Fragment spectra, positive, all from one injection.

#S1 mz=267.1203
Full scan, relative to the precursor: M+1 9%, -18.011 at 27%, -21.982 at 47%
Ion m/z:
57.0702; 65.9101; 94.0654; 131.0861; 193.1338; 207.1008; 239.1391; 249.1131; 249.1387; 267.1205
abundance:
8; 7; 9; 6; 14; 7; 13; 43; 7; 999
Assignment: Ion formula C12H20NaO5+; adduct and structure open. This ion alone may not settle the call. Elutes at 629 s. Energy setting: 30.

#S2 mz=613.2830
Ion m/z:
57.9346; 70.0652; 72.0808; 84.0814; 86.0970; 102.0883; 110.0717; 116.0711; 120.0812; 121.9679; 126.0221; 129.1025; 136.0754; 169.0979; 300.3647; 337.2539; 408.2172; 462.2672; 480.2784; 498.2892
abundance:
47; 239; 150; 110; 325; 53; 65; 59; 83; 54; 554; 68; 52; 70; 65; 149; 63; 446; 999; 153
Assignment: Likely formula C26H45NO10S2 ([M+NH4]+, ion C26H49N2O10S2+). Elutes at 630 s. Energy setting: 30.

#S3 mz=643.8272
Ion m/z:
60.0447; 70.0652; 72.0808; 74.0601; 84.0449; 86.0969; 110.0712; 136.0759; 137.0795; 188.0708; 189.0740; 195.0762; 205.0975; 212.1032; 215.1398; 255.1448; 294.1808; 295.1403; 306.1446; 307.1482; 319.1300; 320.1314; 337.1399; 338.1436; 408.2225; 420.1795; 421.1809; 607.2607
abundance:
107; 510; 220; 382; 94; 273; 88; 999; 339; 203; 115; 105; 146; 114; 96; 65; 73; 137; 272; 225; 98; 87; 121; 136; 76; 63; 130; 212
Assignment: Small ions: 136.0759 C8H10NO+, 110.0712 C5H8N3+, 86.0969 C5H12N+, 84.0449 C4H6NO+, 74.0601 C3H8NO+, 72.0808 C4H10N+, 70.0652 C4H8N+, 60.0447 C2H6NO+. The spectrum may be mixed. Elutes at 630 s. Energy setting: 30.

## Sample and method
Instrument: Thermo Q Exactive Orbitrap
Run type: pooled QC
This injection: material: Feces; chromatography: Reversed phase; Thermo Hypersil GOLD aQ (100 x 2.1mm,1.9um)
Title: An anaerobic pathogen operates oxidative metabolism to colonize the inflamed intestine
